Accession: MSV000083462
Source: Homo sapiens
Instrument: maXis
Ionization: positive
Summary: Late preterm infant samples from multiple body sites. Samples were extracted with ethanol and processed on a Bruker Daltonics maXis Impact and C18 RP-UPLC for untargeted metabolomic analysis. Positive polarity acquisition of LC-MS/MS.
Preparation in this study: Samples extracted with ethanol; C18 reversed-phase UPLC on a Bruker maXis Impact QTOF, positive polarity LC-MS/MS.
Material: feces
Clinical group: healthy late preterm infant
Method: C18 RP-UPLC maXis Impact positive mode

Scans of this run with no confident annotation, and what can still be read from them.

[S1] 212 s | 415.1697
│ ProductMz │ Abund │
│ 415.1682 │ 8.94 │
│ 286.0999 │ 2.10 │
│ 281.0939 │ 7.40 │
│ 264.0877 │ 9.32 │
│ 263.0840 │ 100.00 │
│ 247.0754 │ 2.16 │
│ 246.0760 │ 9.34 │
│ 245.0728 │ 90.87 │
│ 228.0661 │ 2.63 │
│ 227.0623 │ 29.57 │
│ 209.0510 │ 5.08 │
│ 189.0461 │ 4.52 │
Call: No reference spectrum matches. Ranked ion formulas (unconfirmed): C22H27N2O4S+, score 0.51. Top candidate: [M+H]+ of C22H26N2O4S.

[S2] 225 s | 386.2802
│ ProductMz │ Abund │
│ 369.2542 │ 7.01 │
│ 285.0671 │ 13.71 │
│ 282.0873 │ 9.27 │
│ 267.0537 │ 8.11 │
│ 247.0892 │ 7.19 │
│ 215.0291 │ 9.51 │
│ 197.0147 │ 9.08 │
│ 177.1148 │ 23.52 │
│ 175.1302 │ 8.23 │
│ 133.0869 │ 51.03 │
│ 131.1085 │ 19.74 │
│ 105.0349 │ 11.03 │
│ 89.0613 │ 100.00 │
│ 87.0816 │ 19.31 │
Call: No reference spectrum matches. No confident formula. By mass alone: 131.1085 C7H15O2+, 89.0613 C4H9O2+. Commonly read as 89.0613 (polyethylene glycol unit), though other structures fit.

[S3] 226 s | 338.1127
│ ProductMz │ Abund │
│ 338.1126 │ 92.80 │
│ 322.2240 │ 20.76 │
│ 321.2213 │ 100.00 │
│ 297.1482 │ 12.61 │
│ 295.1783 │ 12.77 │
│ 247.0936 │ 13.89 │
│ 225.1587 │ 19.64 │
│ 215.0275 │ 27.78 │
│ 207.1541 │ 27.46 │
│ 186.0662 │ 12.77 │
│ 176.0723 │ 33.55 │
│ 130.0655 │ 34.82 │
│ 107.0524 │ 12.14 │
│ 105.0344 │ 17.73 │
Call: Tentative composition C18H18NaO5+. The selected precursor is its M+1 isotope peak.

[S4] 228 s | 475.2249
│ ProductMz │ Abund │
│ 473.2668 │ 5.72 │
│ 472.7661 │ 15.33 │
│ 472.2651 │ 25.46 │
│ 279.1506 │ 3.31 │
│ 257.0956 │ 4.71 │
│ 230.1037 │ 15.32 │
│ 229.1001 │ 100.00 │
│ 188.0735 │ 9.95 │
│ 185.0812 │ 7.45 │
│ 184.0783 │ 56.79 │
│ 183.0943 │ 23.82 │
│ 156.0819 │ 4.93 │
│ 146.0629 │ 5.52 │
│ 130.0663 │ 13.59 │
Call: Tentative composition C23H31N4O7+. Estimated probability 0.66.
Fragment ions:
184.0783 C12H10NO+
183.0943 C12H11N2+
156.0819 C11H10N+
130.0663 C9H8N+

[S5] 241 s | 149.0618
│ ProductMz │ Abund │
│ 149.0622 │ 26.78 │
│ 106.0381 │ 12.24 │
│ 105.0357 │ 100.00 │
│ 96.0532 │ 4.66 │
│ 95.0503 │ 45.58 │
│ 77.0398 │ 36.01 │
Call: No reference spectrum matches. Ranked ion formulas (unconfirmed): C6H13O2S+, score 0.22.

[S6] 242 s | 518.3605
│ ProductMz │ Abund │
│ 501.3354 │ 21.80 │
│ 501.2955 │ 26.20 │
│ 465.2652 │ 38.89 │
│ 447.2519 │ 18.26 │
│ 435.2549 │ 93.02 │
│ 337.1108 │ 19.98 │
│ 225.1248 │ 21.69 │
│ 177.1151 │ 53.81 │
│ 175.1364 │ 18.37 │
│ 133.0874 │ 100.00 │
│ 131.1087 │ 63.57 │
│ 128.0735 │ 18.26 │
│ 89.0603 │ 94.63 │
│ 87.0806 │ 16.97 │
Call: Ion formula C23H52NO11+; adduct and structure open. This scan alone may not settle the call. Estimated probability 0.97.
Fragment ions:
133.0874 C6H13O3+
131.1087 C7H15O2+
89.0603 C4H9O2+
87.0806 C5H11O+

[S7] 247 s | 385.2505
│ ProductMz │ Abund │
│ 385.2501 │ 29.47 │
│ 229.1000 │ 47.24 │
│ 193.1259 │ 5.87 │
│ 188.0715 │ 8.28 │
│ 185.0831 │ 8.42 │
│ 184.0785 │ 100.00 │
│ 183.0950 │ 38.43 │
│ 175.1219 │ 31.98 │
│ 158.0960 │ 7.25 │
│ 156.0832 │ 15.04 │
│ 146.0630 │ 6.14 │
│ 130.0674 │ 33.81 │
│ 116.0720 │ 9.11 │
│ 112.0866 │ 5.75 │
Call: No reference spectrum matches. Ranked ion formulas (unconfirmed): C20H37N2O3S+, score 0.09. By mass alone: 116.0720 C5H10NO2+.

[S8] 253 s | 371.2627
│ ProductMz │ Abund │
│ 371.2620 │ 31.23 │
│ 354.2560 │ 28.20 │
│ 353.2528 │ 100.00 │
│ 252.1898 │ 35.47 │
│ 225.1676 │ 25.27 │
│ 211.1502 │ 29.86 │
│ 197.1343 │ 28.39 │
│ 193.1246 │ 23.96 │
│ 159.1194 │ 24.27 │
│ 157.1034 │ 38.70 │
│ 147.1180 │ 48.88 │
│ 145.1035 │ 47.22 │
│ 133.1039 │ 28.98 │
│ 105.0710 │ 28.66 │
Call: Tentative composition C24H35O3+. Estimated probability 0.80.
Fragment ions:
371.2620 C24H35O3+ (precursor)
211.1502 C16H19+ loss of C8H16O3
197.1343 C15H17+ loss of C9H18O3
193.1246 C12H17O2+ loss of C12H18O
157.1034 C12H13+
147.1180 C11H15+
105.0710 C8H9+

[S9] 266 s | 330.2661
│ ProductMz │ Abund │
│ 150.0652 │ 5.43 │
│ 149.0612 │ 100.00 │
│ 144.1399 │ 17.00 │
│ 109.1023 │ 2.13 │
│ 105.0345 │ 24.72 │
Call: Tentative composition C18H36NO4+. Estimated probability 0.50.
Fragment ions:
149.0612 C9H9O2+ loss of C9H27NO2
144.1399 C8H18NO+ loss of C10H18O3
105.0345 C7H5O+

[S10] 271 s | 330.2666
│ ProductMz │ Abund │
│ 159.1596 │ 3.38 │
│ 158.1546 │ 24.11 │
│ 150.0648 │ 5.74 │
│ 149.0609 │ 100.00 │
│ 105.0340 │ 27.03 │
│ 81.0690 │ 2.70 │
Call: Likely formula C18H35NO4 ([M+H]+, ion C18H36NO4+). This scan alone may not settle the call. Estimated probability 0.70.
Fragment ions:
158.1546 C9H20NO+ loss of C9H16O3
149.0609 C9H9O2+ loss of C9H27NO2
105.0340 C7H5O+

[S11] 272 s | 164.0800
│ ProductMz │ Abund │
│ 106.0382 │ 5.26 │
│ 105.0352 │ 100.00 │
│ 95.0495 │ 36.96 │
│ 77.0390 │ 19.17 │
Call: Ion formula C10H11O2+; adduct and structure open. The selected precursor is its M+1 isotope peak. Estimated probability 0.95.

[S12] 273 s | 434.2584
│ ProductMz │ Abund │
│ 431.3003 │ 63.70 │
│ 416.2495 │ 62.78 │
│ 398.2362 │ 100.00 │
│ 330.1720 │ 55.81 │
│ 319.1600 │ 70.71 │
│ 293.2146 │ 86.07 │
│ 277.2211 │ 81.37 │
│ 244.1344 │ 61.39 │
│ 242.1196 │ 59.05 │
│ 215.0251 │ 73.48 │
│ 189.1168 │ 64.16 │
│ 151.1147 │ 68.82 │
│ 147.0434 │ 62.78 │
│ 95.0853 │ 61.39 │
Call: Likely formula C21H39NO6S ([M+H]+, ion C21H40NO6S+). This scan alone may not settle the call. Estimated probability 0.71.
Fragment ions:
416.2495 C21H38NO5S+ loss of H2O
398.2362 C21H36NO4S+ loss of 2 H2O
330.1720 C16H28NO4S+ loss of C5H12O2
319.1600 C15H27O5S+ loss of C6H13NO
277.2211 C15H33O2S+ loss of C6H7NO4
244.1344 C12H22NO2S+ loss of C9H18O4
242.1196 C12H20NO2S+ loss of C9H20O4
147.0434 C9H7O2+
95.0853 C7H11+

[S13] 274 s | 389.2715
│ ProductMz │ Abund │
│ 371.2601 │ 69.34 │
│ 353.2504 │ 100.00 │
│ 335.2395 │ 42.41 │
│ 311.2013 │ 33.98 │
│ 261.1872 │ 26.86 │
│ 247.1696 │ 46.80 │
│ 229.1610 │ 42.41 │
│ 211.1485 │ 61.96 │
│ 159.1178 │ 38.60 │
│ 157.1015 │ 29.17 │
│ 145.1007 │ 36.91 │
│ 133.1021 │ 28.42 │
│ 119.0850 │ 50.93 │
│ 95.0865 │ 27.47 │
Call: Likely CC(CCC(=O)O)C1CCC2C3C(O)C(O)C4CC(O)CCC4(C)C3CC(O)C12C or a close isomer (C24H40O6, [M+H-2H2O]+). Estimated probability 0.81.
Possible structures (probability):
11% 3beta,7alpha,12alpha-Trihydroxychol-5-en-24-oic Acid, CC(CCC(=O)O)C1CCC2C3C(O)C=C4CC(O)CCC4(C)C3CC(O)C12C as [M+H-H2O]+
5% CC(CCC(=O)O)C1CCC2C3C(O)C(O)C4CC(O)CCC4(C)C3CC(O)C12C as [M+H-2H2O]+
4% CC(CCC(=O)O)C1CCC2C3C(=O)C(O)C4CC(O)CCC4(C)C3CCC12C as [M+H-H2O]+
80% none of these
Fragment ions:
371.2601 C24H35O3+ loss of H2O
353.2504 C24H33O2+ loss of 2 H2O
335.2395 C24H31O+ loss of 3 H2O
311.2013 C21H27O2+ loss of C3H10O2
261.1872 C17H25O2+ loss of C7H12O2
247.1696 C16H23O2+ loss of C8H14O2
229.1610 C16H21O+ loss of C8H16O3
211.1485 C16H19+ loss of C8H18O4
159.1178 C12H15+
157.1015 C12H13+
145.1007 C11H13+
133.1021 C10H13+
119.0850 C9H11+
95.0865 C7H11+

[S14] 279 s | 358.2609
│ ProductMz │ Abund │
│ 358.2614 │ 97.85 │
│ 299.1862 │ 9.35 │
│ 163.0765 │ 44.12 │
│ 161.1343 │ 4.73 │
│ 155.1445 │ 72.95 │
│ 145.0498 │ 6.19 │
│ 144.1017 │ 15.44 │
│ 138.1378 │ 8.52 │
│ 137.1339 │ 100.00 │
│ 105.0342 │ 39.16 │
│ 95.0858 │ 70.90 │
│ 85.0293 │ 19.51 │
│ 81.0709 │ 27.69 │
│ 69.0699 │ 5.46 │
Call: Likely formula C19H35NO5 ([M+H]+, ion C19H36NO5+). Estimated probability 0.78.
Fragment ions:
358.2614 C19H36NO5+ (precursor)
299.1862 C16H27O5+ loss of C3H9N
163.0765 C10H11O2+ loss of C9H25NO3
161.1343 C12H17+ loss of C7H19NO5
155.1445 C10H19O+
145.0498 C6H9O4+
144.1017 C7H14NO2+
137.1339 C10H17+
105.0342 C7H5O+
95.0858 C7H11+
85.0293 C4H5O2+
81.0709 C6H9+
69.0699 C5H9+

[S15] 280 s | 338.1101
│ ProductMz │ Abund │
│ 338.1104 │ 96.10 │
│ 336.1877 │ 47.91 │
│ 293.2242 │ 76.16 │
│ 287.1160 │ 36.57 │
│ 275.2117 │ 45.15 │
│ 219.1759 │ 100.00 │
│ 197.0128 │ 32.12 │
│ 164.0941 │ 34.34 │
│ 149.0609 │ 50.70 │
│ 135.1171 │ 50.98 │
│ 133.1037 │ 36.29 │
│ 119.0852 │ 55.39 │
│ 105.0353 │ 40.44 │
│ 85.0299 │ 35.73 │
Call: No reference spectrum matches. No confident formula. By mass alone: 85.0299 C4H5O2+.

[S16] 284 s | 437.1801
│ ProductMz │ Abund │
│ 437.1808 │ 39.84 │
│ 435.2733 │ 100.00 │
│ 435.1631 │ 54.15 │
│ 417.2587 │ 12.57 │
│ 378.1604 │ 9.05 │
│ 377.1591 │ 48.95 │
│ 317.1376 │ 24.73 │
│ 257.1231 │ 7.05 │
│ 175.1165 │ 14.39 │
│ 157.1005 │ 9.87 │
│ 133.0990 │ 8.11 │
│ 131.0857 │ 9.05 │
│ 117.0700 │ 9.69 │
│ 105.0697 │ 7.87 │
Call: Tentative composition C20H30NaO9+. This scan alone may not settle the call.

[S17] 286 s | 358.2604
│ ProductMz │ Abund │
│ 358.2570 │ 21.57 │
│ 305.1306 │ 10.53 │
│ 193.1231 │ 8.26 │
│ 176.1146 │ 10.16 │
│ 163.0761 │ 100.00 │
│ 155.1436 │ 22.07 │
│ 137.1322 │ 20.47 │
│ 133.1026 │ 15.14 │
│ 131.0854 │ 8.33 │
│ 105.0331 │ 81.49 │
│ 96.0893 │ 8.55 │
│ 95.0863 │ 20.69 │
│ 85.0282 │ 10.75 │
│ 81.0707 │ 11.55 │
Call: Ion formula C19H36NO5+; adduct and structure open. This scan alone may not settle the call. Estimated probability 0.98.
Fragment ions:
358.2570 C19H36NO5+ (precursor)
193.1231 C12H17O2+ loss of C7H19NO3
163.0761 C10H11O2+ loss of C9H25NO3
155.1436 C10H19O+
137.1322 C10H17+
133.1026 C10H13+
131.0854 C10H11+
105.0331 C7H5O+
95.0863 C7H11+
85.0282 C4H5O2+
81.0707 C6H9+

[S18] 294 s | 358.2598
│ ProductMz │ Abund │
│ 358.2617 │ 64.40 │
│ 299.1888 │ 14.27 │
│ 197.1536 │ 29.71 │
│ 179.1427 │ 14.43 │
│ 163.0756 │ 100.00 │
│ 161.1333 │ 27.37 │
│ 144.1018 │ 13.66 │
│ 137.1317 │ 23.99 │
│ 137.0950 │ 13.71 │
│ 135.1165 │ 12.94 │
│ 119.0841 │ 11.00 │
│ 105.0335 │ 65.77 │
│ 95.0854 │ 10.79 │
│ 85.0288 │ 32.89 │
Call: Tentative composition C19H36NO5+. Estimated probability 0.63.
Fragment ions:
358.2617 C19H36NO5+ (precursor)
299.1888 C16H27O5+ loss of C3H9N
197.1536 C12H21O2+ loss of C7H15NO3
179.1427 C12H19O+ loss of C7H17NO4
163.0756 C10H11O2+ loss of C9H25NO3
161.1333 C12H17+ loss of C7H19NO5
144.1018 C7H14NO2+
137.1317 C10H17+
137.0950 C9H13O+
135.1165 C10H15+
119.0841 C9H11+
105.0335 C7H5O+
95.0854 C7H11+
85.0288 C4H5O2+

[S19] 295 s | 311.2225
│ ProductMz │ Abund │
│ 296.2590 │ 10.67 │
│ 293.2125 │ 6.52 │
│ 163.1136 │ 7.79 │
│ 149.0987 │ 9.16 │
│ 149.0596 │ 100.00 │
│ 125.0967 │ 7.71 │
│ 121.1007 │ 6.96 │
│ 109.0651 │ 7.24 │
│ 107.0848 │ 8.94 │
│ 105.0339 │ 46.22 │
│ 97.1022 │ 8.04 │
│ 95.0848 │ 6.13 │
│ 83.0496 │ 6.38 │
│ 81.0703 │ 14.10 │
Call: Tentative composition C18H31O4+. Estimated probability 0.82.
Fragment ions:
293.2125 C18H29O3+ loss of H2O
163.1136 C11H15O+ loss of C7H16O3
149.0596 C9H9O2+ loss of C9H22O2
125.0967 C8H13O+ loss of C10H18O3
121.1007 C9H13+ loss of C9H18O4
109.0651 C7H9O+
107.0848 C8H11+
105.0339 C7H5O+
97.1022 C7H13+
95.0848 C7H11+
83.0496 C5H7O+
81.0703 C6H9+

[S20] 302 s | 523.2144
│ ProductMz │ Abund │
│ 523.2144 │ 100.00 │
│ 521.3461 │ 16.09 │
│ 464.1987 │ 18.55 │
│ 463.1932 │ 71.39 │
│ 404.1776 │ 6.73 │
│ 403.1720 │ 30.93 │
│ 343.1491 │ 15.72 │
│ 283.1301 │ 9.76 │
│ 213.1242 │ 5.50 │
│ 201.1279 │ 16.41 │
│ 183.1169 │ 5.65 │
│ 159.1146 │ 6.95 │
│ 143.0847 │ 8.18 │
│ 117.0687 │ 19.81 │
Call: Likely formula C24H36O11 ([M+Na]+, ion C24H36NaO11+). Estimated probability 0.89.
Fragment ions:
523.2144 C24H36NaO11+ (precursor)
463.1932 C22H32NaO9+ loss of C2H4O2
343.1491 C18H24NaO5+ loss of C6H12O6
283.1301 C16H20NaO3+
213.1242 C13H18NaO+

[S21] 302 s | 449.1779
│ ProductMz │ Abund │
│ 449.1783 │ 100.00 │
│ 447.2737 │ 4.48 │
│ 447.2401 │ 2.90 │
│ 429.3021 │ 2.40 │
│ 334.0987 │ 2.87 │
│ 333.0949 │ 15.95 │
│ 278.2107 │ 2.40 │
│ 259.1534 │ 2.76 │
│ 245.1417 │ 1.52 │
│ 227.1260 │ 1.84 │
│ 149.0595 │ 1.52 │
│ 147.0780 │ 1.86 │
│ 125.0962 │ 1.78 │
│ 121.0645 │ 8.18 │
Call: Tentative composition C21H30NaO9+. This scan alone may not settle the call. Estimated probability 0.86.
Fragment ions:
449.1783 C21H30NaO9+ (precursor)
333.0949 C15H18NaO7+ loss of C6H12O2
245.1417 C12H21O5+
147.0780 C8H12NaO+
125.0962 C8H13O+

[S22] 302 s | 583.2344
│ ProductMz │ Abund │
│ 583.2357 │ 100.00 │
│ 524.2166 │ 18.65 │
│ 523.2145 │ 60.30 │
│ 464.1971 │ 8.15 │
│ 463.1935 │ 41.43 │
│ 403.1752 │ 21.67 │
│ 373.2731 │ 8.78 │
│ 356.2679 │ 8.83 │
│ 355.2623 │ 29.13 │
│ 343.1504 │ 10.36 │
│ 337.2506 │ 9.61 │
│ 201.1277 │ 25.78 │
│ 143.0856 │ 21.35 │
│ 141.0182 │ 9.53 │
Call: Tentative composition C26H40NaO13+. Estimated probability 0.58.
Fragment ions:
583.2357 C26H40NaO13+ (precursor)
523.2145 C24H36NaO11+ loss of C2H4O2
403.1752 C20H28NaO7+ loss of C6H12O6
343.1504 C18H24NaO5+
143.0856 C11H11+
141.0182 C6H5O4+

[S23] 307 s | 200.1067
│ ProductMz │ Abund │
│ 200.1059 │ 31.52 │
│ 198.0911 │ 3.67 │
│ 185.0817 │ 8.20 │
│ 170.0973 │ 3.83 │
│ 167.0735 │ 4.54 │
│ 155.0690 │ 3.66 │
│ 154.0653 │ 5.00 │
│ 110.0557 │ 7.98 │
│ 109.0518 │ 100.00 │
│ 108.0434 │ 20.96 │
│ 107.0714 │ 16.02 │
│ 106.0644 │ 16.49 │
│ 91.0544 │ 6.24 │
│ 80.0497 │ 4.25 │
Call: Tentatively 3-(4-methylanilino)phenol, Cc1ccc(Nc2cccc(O)c2)cc1 or a related isomer (C13H13NO, [M+H]+). Estimated probability 0.50.
Fragment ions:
200.1059 C13H14NO+ (precursor)
154.0653 C11H8N+ loss of C2H6O
108.0434 C6H6NO+ loss of C7H8
106.0644 C7H8N+ loss of C6H6O
91.0544 C7H7+ loss of C6H7NO
80.0497 C5H6N+ loss of C8H8O

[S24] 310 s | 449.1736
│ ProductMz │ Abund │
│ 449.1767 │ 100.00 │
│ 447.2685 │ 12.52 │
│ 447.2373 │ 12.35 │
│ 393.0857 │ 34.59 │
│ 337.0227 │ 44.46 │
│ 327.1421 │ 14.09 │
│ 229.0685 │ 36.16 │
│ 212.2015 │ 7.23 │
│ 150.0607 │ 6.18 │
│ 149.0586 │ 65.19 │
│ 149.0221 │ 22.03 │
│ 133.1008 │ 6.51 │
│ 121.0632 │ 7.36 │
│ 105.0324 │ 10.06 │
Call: Tentative composition C21H30NaO9+. This scan alone may not settle the call. Estimated probability 0.69.
Fragment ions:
449.1767 C21H30NaO9+ (precursor)
229.0685 C8H14NaO6+

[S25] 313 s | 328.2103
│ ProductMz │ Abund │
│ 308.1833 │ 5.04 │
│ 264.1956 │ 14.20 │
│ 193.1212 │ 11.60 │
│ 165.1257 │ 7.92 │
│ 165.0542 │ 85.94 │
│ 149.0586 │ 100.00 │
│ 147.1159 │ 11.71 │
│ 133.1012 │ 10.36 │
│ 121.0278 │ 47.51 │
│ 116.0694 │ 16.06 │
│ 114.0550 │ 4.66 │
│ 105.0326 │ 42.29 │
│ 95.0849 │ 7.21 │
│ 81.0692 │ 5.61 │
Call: Likely formula C17H26O5 ([M+NH4]+, ion C17H30NO5+). Estimated probability 0.77.
Fragment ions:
264.1956 C16H26NO2+ loss of CH2O2 + H2O
193.1212 C12H17O2+ loss of C5H13NO3
165.0542 C9H9O3+ loss of C8H21NO2
149.0586 C9H9O2+ loss of C8H21NO3
147.1159 C11H15+ loss of C6H15NO5
133.1012 C10H13+ loss of C7H17NO5
121.0278 C7H5O2+
105.0326 C7H5O+
95.0849 C7H11+
81.0692 C6H9+

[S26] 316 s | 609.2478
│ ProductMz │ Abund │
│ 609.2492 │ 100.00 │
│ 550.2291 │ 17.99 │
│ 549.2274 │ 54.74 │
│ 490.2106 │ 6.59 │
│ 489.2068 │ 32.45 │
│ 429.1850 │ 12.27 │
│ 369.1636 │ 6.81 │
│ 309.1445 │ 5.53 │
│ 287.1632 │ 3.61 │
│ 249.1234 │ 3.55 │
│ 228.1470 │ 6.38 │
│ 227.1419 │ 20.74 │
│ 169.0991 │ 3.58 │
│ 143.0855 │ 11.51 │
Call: Likely formula C28H42O13 ([M+Na]+, ion C28H42NaO13+). This scan alone may not settle the call. Estimated probability 0.90.
Fragment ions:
609.2492 C28H42NaO13+ (precursor)
549.2274 C26H38NaO11+ loss of C2H4O2
489.2068 C24H34NaO9+ loss of C4H8O4
429.1850 C22H30NaO7+ loss of C6H12O6
309.1445 C18H22NaO3+
249.1234 C16H18NaO+
143.0855 C11H11+

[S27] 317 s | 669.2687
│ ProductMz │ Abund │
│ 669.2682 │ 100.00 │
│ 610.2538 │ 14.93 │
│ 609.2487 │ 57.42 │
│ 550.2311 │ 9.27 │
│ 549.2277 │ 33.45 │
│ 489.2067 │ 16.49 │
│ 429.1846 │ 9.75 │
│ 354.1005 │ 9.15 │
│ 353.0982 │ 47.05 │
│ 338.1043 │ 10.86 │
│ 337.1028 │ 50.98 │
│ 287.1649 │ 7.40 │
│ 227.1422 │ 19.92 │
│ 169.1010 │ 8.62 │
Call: Tentative composition C30H46NaO15+. Estimated probability 0.69.
Fragment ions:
669.2682 C30H46NaO15+ (precursor)
609.2487 C28H42NaO13+ loss of C2H4O2
549.2277 C26H38NaO11+ loss of C4H8O4
489.2067 C24H34NaO9+ loss of C6H12O6
429.1846 C22H30NaO7+

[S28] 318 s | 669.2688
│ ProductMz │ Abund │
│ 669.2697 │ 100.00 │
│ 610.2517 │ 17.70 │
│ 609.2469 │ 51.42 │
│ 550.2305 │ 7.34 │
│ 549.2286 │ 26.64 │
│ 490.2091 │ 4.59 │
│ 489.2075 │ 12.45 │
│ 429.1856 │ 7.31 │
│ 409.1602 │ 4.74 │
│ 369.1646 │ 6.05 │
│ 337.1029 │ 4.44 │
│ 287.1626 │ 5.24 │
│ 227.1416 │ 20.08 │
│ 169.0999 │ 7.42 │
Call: Tentative composition C30H46NaO15+. This scan alone may not settle the call. Estimated probability 0.70.
Fragment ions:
669.2697 C30H46NaO15+ (precursor)
609.2469 C28H42NaO13+ loss of C2H4O2
489.2075 C24H34NaO9+ loss of C6H12O6
429.1856 C22H30NaO7+
409.1602 C13H29O14+
369.1646 C20H26NaO5+

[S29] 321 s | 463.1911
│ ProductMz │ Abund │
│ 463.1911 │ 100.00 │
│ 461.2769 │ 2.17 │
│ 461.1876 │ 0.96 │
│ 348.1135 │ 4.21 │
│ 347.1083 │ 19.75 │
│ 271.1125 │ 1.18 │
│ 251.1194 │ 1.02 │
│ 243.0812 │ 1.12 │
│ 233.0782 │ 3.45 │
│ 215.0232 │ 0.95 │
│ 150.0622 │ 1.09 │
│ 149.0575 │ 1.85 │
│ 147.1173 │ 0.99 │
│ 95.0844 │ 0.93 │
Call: Likely formula C22H32O9 ([M+Na]+, ion C22H32NaO9+). Estimated probability 0.84.
Fragment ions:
463.1911 C22H32NaO9+ (precursor)
347.1083 C16H20NaO7+ loss of C6H12O2
233.0782 C11H14NaO4+
149.0575 C7H10NaO2+
147.1173 C11H15+
